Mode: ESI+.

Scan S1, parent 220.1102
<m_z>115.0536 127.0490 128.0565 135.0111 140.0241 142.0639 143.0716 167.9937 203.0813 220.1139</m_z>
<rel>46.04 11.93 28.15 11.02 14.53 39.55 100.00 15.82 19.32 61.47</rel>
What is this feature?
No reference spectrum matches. Candidate ion formulas, none certain: C16H14N+ (33% of fragment height). Top candidate: [M+H]+ of C16H13N. Assuming C16H14N+: fragment formulas: 142.0639 C10H8N+, 115.0536 C9H7+. Precursor loses C6H6 to 142.0639. RT 6.2 min.

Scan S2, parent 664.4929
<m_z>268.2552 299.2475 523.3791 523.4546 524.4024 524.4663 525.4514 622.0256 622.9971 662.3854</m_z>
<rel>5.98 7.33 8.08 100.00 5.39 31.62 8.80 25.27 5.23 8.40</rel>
<annotation>"" "" "C27H56O7P+" "" "C27H59NO6P+" "C32H62NO4+" "C32H61O5+" "" "" ""</annotation>
What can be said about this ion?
Best ion formula, uncertain: C35H71NO8P+. This scan alone may not settle the call. RT 7.0 min.

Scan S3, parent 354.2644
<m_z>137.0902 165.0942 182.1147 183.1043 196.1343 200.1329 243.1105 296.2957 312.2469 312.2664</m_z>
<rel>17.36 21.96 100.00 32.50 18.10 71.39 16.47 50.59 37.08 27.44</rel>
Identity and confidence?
Best ion formula, uncertain: C20H36NO4+. Some main peaks are unassigned, so the spectrum may be mixed. RT 6.1 min.

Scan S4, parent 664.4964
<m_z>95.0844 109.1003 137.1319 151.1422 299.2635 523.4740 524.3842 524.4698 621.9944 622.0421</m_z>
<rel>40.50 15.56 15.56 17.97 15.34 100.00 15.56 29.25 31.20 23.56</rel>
<annotation>"C7H11+" "C8H13+" "C10H17+" "" "" "C33H63O4+" "" "" "" ""</annotation>
What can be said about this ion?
A weak lead: PE 30:0, C35H70NO8P, [M+H]+. This scan alone may not settle the call. RT 7.0 min.

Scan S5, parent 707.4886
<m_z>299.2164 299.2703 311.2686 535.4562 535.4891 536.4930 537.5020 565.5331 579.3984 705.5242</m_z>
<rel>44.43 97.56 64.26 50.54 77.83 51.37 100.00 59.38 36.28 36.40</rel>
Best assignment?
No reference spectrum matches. No confident formula. RT 8.1 min.

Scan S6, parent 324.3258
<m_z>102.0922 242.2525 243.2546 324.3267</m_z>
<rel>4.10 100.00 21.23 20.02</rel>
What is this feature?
Ion formula C21H42NO+; adduct and structure open. This scan alone may not settle the call. Some main peaks are unassigned, so the spectrum may be mixed. RT 8.0 min.

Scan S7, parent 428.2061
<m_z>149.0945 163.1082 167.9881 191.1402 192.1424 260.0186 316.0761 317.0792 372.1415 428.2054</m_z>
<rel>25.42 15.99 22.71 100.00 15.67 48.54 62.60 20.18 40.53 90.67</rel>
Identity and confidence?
Ion formula C25H34NOS2+; adduct and structure open. This scan alone may not settle the call. Some main peaks are unassigned, so the spectrum may be mixed. RT 8.6 min.

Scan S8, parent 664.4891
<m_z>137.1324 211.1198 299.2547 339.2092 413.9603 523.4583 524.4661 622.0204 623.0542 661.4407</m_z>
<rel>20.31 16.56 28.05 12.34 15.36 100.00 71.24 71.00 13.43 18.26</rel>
<annotation>"C10H17+" "" "" "" "" "" "C32H62NO4+" "" "" ""</annotation>
Best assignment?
Best ion formula, uncertain: C35H71NO8P+. RT 6.5 min.

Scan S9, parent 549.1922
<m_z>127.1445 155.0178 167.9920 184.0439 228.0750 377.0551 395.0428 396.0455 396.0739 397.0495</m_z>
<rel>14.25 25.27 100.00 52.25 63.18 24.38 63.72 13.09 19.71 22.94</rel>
<annotation>"" "C4H11O2S2+" "C7H6NS2+" "" "" "" "C18H19O4S3+" "" "C18H22NO3S3+" ""</annotation>
What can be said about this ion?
Likely formula C27H36N2O4S3 ([M+H]+, ion C27H37N2O4S3+). This scan alone may not settle the call. RT 7.7 min.

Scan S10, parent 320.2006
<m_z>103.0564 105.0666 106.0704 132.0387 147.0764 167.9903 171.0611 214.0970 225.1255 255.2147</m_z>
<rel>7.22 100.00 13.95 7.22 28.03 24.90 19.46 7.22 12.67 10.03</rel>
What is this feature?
Ion formula C22H26NO+; adduct and structure open. This scan alone may not settle the call. Some main peaks are unassigned, so the spectrum may be mixed. RT 6.8 min.

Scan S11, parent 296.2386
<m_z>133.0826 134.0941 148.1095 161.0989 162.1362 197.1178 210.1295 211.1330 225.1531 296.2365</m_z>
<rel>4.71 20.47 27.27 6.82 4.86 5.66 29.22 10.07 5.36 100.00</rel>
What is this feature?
Ion formula C21H30N+; adduct and structure open. This scan alone may not settle the call. RT 8.0 min.

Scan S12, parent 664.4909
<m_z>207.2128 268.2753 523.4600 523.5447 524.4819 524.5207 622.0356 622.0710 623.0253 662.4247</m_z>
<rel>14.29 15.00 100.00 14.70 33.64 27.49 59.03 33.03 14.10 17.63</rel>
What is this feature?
Best ion formula, uncertain: C35H71NO8P+. Some main peaks are unassigned, so the spectrum may be mixed. RT 6.4 min.

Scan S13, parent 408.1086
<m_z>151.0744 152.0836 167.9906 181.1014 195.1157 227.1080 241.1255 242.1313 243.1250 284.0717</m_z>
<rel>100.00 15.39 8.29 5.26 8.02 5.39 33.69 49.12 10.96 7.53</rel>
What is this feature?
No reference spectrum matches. Candidate ion formulas, none certain: C17H23NNaO7S+ (97% of fragment height). RT 7.0 min.

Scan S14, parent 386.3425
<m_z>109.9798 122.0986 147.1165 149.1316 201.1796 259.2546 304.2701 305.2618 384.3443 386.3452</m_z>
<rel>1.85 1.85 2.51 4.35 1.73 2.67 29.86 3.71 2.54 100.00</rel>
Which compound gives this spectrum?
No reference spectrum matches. No confident formula. By mass alone: 147.1165 C11H15+. RT 8.2 min.

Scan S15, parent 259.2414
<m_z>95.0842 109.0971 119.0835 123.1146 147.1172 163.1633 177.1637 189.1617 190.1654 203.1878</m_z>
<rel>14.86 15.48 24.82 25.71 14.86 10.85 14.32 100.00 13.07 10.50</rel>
<annotation>"C7H11+" "" "" "" "C11H15+" "" "C13H21+ (loss of C6H10)" "C14H21+ (loss of C5H10)" "" ""</annotation>
Identity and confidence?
Best ion formula, uncertain: C19H31+. RT 7.4 min.

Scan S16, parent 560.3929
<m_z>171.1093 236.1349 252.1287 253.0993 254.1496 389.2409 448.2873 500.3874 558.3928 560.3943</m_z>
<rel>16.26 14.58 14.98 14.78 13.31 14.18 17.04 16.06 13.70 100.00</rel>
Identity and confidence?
Ion formula C31H55NNaO6+; adduct and structure open. This scan alone may not settle the call. RT 8.4 min.

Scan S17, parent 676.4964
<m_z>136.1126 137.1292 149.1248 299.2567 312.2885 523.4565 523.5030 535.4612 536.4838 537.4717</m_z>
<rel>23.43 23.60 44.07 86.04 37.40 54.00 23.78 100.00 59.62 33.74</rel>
<annotation>"C9H14N+" "" "" "C18H35O3+" "C19H38NO2+" "" "" "" "" ""</annotation>
What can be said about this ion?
Best ion formula, uncertain: C36H71NO8P+. This scan alone may not settle the call. RT 7.0 min.

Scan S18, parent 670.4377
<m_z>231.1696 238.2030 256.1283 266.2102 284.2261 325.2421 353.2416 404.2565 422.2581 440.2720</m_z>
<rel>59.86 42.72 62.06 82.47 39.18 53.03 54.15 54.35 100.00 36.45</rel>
<annotation>"C11H23N2O3+" "C12H24N5+" "C11H18N3O4+" "C16H28NO2+" "" "C13H33N4O5+" "" "C22H34N3O4+" "C17H36N5O7+" ""</annotation>
Which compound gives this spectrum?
Likely formula C33H59N5O9 ([M+H]+, ion C33H60N5O9+). Likely class: Peptidomimetics. RT 6.5 min.
Structure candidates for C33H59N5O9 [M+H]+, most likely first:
Stephensiolide I, CCCCCCCCCCCC(=O)NC1C(=O)NC(CO)C(=O)NC(CO)C(=O)NC(C(C)C)C(=O)NC(C(C)CC)C(=O)OC1C: 45%
something else: 55%

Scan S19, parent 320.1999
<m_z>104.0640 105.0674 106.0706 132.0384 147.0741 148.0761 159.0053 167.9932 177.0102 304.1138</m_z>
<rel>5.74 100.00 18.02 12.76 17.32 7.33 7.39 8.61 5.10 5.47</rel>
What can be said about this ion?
Ion formula C22H26NO+; adduct and structure open. This scan alone may not settle the call. Some main peaks are unassigned, so the spectrum may be mixed. RT 6.8 min.

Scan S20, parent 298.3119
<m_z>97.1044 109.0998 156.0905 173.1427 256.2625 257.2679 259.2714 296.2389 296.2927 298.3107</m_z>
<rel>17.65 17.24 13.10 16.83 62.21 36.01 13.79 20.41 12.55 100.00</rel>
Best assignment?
Best ion formula, uncertain: C19H40NO+. This scan alone may not settle the call. RT 7.9 min.

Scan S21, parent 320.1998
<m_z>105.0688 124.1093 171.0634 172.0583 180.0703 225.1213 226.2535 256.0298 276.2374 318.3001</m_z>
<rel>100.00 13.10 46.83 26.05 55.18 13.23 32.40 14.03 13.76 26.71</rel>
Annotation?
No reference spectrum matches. No confident formula. RT 6.6 min.

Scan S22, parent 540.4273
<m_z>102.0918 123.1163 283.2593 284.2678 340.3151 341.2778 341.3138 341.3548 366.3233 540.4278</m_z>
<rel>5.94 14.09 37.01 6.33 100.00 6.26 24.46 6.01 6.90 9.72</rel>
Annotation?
Ion formula C31H58NO6+; adduct and structure open. This scan alone may not settle the call. RT 6.9 min.

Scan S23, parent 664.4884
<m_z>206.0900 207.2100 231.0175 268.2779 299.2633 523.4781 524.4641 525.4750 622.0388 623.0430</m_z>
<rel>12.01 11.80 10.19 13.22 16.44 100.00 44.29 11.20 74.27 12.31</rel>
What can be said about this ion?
Best ion formula, uncertain: C35H71NO8P+. RT 6.5 min.

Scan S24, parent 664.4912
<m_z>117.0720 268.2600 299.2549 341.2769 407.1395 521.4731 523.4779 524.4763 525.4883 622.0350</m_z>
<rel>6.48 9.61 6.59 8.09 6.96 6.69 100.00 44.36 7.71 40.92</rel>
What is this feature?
Best ion formula, uncertain: C35H71NO8P+. RT 6.8 min.

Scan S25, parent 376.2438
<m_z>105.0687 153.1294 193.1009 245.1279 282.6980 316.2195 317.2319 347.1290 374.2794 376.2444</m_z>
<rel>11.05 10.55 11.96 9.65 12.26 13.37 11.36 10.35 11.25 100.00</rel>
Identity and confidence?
Best ion formula, uncertain: C20H35NNaO4+. This scan alone may not settle the call. RT 6.9 min.

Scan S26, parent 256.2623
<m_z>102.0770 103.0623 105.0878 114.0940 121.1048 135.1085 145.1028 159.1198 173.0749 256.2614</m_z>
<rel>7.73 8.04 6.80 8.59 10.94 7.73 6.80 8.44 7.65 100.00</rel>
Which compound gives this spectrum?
Best ion formula, uncertain: C16H34NO+. This scan alone may not settle the call. RT 7.2 min.

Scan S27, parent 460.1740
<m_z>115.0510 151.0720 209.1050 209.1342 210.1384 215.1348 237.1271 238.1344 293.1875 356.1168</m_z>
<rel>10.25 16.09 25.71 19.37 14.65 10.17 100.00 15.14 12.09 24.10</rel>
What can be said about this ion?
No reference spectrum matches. Candidate ion formulas, none certain: C19H30N3O8S+ (89% of fragment height). RT 8.0 min.

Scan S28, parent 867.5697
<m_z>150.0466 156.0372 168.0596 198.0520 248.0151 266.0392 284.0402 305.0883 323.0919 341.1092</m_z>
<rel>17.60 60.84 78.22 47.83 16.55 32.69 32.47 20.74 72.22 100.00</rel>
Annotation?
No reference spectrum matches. No confident formula. RT 8.6 min.

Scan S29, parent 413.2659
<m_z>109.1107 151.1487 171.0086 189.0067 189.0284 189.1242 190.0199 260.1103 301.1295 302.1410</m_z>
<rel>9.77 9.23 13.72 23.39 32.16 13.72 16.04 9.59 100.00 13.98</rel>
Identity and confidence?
Ion formula C24H38NaO4+; adduct and structure open. This scan alone may not settle the call. RT 8.4 min.

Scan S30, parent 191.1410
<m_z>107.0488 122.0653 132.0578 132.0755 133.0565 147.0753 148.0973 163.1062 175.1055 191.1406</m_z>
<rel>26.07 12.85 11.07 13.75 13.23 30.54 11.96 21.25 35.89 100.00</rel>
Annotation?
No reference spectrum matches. No confident formula. RT 7.6 min.

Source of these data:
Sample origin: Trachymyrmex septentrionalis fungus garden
Mass spectrometer: maXis
Extract: DCM:MeOH 2:1
Material: fungus garden
Method: C18 UHPLC, maXis Q-TOF ESI
Data set: 20180213 NSF FGA metadata MassIVE
